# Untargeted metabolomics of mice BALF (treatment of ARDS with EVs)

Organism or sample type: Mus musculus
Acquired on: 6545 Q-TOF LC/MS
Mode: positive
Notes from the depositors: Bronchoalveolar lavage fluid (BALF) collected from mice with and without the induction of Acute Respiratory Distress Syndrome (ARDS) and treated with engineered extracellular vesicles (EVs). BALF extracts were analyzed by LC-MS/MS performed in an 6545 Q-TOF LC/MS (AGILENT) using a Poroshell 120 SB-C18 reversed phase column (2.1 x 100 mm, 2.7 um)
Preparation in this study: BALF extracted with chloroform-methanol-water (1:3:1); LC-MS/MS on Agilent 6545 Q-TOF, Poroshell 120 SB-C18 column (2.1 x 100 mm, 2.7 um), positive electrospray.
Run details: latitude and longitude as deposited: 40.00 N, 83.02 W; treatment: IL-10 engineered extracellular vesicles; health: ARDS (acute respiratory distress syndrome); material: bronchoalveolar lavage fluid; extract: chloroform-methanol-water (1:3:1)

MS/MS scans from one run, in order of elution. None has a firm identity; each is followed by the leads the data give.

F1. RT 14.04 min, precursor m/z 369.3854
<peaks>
57.0700, 7 = C4H9+
64.9748, 3
69.0690, 4 = C5H9+
71.0865, 12 = C5H11+
75.0985, 4
83.0877, 5
85.0998, 6
88.0732, 2
96.9200, 3
109.0637, 3
123.0832, 3
130.1596, 25 = C8H20N+
131.1615, 6
150.9731, 2
175.9980, 2
214.2527, 27 = C14H32N+
243.2008, 3
249.1174, 2
255.9960, 2
257.2612, 3 = C15H33N2O+
258.9941, 4
271.1286, 2
274.9902, 2
278.1537, 4
289.1173, 4
291.8688, 4
292.2319, 4
293.1437, 2
300.8950, 3
310.8474, 2
320.0339, 4
321.0291, 3
322.9453, 4
333.2334, 2
334.2355, 3
369.3854, 100 = C23H49N2O+ precursor
</peaks>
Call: Tentative composition C23H49N2O+.

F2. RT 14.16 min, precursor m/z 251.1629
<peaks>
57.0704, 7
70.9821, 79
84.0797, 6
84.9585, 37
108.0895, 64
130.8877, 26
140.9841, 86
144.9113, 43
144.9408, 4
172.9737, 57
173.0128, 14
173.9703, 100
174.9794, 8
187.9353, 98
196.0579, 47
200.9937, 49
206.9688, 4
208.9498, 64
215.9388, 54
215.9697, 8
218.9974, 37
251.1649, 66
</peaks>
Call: No confident match or formula.

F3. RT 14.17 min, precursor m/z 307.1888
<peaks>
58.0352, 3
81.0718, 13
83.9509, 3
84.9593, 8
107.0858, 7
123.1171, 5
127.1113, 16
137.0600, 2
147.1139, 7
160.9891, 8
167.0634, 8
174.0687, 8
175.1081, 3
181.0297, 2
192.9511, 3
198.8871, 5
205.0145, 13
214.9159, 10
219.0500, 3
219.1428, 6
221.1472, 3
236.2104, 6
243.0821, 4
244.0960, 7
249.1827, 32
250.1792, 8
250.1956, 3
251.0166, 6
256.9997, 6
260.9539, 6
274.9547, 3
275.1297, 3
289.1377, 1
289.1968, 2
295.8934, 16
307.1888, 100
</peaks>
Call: Tentative composition C16H28NaO4+.

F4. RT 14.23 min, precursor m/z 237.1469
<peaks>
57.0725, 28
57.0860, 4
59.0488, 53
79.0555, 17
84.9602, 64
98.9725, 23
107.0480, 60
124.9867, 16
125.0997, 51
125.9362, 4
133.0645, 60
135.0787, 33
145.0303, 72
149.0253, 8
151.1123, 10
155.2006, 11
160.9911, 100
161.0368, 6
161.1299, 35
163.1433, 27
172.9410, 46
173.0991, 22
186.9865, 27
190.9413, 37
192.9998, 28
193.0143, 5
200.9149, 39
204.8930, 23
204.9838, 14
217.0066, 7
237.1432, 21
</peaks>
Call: Unassigned.

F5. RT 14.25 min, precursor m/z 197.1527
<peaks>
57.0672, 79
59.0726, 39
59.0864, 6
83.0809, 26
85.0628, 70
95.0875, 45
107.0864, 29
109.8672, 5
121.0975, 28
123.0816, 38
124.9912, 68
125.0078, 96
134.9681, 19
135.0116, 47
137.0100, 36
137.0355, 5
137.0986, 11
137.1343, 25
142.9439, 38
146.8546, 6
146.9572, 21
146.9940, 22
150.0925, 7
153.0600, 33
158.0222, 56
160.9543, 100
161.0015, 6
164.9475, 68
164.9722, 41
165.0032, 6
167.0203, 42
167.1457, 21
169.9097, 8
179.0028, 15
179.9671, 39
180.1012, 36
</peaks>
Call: Not annotated.

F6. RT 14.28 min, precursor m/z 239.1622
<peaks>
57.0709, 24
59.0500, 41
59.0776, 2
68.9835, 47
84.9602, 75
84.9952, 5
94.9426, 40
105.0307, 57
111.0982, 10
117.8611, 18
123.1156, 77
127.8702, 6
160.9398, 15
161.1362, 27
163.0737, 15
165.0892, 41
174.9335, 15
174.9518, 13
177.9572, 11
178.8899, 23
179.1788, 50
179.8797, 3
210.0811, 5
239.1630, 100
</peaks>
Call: No confident match or formula.

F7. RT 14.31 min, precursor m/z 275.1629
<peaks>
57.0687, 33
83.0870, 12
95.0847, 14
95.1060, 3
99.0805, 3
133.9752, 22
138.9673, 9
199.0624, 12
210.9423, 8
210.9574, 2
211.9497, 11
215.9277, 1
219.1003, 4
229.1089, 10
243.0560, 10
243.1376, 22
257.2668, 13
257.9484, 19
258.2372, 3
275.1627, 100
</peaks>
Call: Tentative composition C15H24NaO3+. Another ion of the same compound would help confirm this.

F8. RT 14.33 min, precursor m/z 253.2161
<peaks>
57.0709, 91 = C4H9+
69.0708, 30 = C5H9+
71.0865, 100 = C5H11+
81.0717, 18
83.0852, 81 = C6H11+
84.9599, 18
85.0663, 19
95.0872, 49
97.0653, 27 = C6H9O+
97.1004, 15 = C7H13+
111.0810, 35 = C7H11O+
111.1180, 17 = C8H15+
115.0751, 12 = C6H11O2+
119.0834, 20
123.0776, 17
123.1151, 42
125.0925, 12
137.0959, 13 = C9H13O+
137.1321, 16 = C10H17+
139.0772, 13
141.0534, 25
141.0911, 13 = C8H13O2+
147.1190, 25
151.1120, 55 = C10H15O+
153.1243, 19
161.1329, 42
165.1268, 12 = C11H17O+ (loss of C5H12O)
169.1227, 17 = C10H17O2+ (loss of C6H12)
174.9537, 29
179.1440, 41 = C12H19O+ (loss of C4H10O)
189.1597, 11
189.9096, 16
193.1982, 16
206.9781, 22
206.9891, 11
217.1952, 26 = C16H25+ (loss of 2 H2O)
</peaks>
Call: Tentative composition C16H29O2+.
